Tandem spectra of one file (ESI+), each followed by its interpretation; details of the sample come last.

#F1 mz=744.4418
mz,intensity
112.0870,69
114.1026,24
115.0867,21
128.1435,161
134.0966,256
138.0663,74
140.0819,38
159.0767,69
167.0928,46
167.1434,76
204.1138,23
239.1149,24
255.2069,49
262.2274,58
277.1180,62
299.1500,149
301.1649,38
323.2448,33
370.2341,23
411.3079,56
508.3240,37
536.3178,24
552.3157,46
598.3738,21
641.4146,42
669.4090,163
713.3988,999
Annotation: Precursor loses CH5N to 713.3988, C2H5NO2 to 669.4090. Small ions: 167.1434 C11H19O+, 159.0767 C6H11N2O3+, 134.0966 C9H12N+, 128.1435 C8H18N+. tR 3.3 min.

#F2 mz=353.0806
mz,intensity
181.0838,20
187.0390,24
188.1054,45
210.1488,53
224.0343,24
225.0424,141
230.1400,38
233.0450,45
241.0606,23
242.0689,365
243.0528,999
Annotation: Tentative formulas, best first: C15H17N2O6S+, score 0.70. Top candidate: [M+H]+ of C15H16N2O6S. If C15H17N2O6S+: main product ions: 233.0450 C12H9O5+, 225.0424 C7H13O6S+. tR 3.3 min.

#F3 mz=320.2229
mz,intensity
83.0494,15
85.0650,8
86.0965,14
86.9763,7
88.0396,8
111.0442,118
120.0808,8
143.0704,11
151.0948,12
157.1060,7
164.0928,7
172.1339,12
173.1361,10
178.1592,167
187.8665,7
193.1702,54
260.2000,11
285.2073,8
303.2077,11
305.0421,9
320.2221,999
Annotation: C19H30NO3+; most likely C19H29NO3 as [M+H]+. No structure assigned. tR 3.4 min.
Annotated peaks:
- 83.0494 = C5H7O+
- 85.0650 = C5H9O+
- 86.0965 = C5H12N+
- 88.0396 = C3H6NO2+
- 111.0442 = C6H7O2+
- 120.0808 = C8H10N+
- 143.0704 = C7H11O3+
- 172.1339 = C9H18NO2+
- 178.1592 = C12H20N+
- 260.2000 = C17H26NO+ loss of C2H4O2
- 320.2221 = C19H30NO3+ precursor

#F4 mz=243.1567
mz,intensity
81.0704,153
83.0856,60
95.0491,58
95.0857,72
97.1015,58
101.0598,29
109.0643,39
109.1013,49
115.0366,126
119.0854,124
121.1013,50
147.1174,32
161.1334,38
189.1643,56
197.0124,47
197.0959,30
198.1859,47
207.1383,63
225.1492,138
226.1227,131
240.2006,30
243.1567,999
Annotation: No confident match or formula. tR 3.4 min.

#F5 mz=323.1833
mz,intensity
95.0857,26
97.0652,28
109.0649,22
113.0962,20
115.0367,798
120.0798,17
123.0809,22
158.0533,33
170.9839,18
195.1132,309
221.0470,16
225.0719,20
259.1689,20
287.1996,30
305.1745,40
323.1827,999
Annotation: Unassigned. tR 3.4 min.

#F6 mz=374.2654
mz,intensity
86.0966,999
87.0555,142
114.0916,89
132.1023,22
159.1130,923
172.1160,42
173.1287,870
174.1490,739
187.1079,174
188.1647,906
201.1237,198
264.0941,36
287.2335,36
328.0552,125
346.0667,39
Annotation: Best ion formula, uncertain: C18H36N3O5+. tR 3.4 min.
Annotated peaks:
- 86.0966 = C5H12N+
- 87.0555 = C3H7N2O+
- 114.0916 = C6H12NO+
- 159.1130 = C7H15N2O2+
- 173.1287 = C8H17N2O2+
- 174.1490 = C9H20NO2+
- 187.1079 = C8H15N2O3+
- 188.1647 = C10H22NO2+
- 201.1237 = C9H17N2O3+

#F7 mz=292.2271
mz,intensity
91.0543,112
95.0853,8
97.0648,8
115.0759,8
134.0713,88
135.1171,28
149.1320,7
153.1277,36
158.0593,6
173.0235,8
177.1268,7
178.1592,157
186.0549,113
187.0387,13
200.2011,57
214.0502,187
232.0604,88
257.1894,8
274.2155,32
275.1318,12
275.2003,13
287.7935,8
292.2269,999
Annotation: The ion is C18H30NO2+. tR 3.4 min.

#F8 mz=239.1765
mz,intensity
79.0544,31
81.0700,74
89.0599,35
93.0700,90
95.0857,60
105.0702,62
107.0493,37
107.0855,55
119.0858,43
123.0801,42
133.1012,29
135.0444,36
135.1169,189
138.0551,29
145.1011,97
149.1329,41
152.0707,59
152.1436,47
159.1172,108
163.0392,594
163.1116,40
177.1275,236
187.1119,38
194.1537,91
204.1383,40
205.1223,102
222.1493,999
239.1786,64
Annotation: Precursor loses NH3 to 222.1493. Small ions: 159.1172 C12H15+, 145.1011 C11H13+, 135.1169 C10H15+, 107.0855 C8H11+, 105.0702 C8H9+, 95.0857 C7H11+, 93.0700 C7H9+, 81.0700 C6H9+. tR 3.5 min.

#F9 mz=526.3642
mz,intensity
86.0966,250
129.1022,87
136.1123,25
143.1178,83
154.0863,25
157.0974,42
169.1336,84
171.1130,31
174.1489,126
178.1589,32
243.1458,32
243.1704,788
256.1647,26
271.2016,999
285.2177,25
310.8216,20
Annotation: Small ions: 86.0966 C5H12N+. Tentative formulas, best first: C31H48N3O4+, score 0.14. tR 3.5 min.

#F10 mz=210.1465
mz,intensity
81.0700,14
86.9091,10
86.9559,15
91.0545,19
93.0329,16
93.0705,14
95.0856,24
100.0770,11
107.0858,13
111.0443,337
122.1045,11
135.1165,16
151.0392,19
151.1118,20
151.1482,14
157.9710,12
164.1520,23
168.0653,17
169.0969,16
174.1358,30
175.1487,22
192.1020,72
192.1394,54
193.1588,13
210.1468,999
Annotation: The ion is C10H21NNaO2+. This ion alone may not settle the call. tR 3.5 min.

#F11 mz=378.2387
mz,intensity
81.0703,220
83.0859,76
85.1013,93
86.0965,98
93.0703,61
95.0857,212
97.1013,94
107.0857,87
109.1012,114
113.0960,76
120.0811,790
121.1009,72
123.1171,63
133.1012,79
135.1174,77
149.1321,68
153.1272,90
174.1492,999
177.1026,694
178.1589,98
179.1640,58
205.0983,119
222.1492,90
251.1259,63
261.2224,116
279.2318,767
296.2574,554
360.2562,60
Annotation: Tentative formulas, best first: C20H32N3O4+, score 0.56. Top candidate: [M+H]+ of C20H31N3O4. If C20H32N3O4+: main product ions: 279.2318 C18H31O2+, 261.2224 C18H29O+, 222.1492 C13H20NO2+, 205.0983 C11H13N2O2+, 178.1589 C12H20N+, 177.1026 C10H13N2O+, 174.1492 C9H20NO2+, 153.1272 C10H17O+, 149.1321 C11H17+, 135.1174 C10H15+, 133.1012 C10H13+, 123.1171 C9H15+, 121.1009 C9H13+, 120.0811 C8H10N+, 113.0960 C7H13O+, 109.1012 C8H13+, 107.0857 C8H11+, 97.1013 C7H13+, 95.0857 C7H11+, 93.0703 C7H9+, 86.0965 C5H12N+, 85.1013 C6H13+, 83.0859 C6H11+, 81.0703 C6H9+. tR 3.6 min.

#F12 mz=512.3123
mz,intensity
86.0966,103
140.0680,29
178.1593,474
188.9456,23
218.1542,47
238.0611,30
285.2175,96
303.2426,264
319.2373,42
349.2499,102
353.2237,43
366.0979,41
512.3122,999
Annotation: Small ions: 86.0966 C5H12N+. Tentative formulas, best first: C29H42N3O5+, score 0.28. tR 3.7 min.

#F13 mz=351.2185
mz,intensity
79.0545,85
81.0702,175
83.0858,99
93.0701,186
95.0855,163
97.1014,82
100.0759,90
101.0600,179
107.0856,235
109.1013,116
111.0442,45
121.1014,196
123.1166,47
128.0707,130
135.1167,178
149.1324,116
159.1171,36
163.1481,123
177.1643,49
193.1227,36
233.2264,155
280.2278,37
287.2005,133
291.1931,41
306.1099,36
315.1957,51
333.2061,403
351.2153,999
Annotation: Small ions: 163.1481 C12H19+, 159.1171 C12H15+, 149.1324 C11H17+, 135.1167 C10H15+, 123.1166 C9H15+, 121.1014 C9H13+, 109.1013 C8H13+, 107.0856 C8H11+, 101.0600 C5H9O2+, 100.0759 C5H10NO+, 97.1014 C7H13+, 95.0855 C7H11+, 93.0701 C7H9+, 83.0858 C6H11+, 81.0702 C6H9+, 79.0545 C6H7+. tR 3.7 min.

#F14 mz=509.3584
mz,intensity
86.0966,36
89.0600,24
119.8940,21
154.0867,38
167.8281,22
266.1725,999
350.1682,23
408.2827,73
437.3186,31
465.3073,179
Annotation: C26H50N2NaO6+; most likely C13H25NO3 as [2M+Na]+. No structure assigned. This ion alone may not settle the call. tR 3.8 min.
Annotated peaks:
- 266.1725 = C13H25NNaO3+

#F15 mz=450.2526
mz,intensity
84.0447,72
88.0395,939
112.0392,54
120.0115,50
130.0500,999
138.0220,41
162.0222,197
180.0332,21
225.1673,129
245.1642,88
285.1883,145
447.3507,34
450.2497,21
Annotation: Small ions: 130.0500 C5H8NO3+, 112.0392 C5H6NO2+, 88.0395 C3H6NO2+, 84.0447 C4H6NO+. Tentative formulas, best first: C21H40NO7S+, score 0.26. tR 3.8 min.

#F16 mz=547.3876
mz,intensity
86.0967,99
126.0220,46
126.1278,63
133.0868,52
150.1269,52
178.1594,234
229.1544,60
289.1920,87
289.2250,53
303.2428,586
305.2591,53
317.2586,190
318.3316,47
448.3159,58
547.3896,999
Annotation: Small ions: 133.0868 C6H13O3+, 126.1278 C8H16N+, 86.0967 C5H12N+. tR 3.8 min.

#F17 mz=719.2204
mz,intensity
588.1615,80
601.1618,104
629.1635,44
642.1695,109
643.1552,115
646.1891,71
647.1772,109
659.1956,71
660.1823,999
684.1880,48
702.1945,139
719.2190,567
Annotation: Precursor loses NH3 to 702.1945. Tentative formulas, best first: C35H35N4O13+, score 0.50. If C35H35N4O13+: main product ions: 702.1945 C35H32N3O13+, 660.1823 C33H30N3O12+, 659.1956 C33H31N4O11+, 646.1891 C34H32NO12+, 643.1552 C33H27N2O12+, 642.1695 C33H28N3O11+, 588.1615 C30H26N3O10+. tR 3.9 min.

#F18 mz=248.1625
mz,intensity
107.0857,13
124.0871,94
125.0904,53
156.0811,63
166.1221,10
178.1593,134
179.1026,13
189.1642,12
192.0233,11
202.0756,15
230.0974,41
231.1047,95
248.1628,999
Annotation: Best ion formula, uncertain: C13H23NNaO2+. This ion alone may not settle the call. tR 3.9 min.

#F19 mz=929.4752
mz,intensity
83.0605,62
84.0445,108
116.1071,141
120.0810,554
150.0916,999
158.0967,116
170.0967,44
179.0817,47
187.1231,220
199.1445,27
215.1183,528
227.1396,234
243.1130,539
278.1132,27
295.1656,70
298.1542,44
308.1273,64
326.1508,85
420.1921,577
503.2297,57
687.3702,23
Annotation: Small ions: 158.0967 C11H12N+, 150.0916 C9H12NO+, 120.0810 C8H10N+, 84.0445 C4H6NO+, 83.0605 C4H7N2+. tR 3.9 min.

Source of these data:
Species: Amycolatopsis
Acquired on: Q-Exactive
Preparation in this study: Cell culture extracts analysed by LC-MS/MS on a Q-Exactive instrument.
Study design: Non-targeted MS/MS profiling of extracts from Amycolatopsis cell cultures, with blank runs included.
Method: Q-Exactive LC-MS/MS
Material: cell culture extract
Data set: Amycolatopsis Extracts
Repository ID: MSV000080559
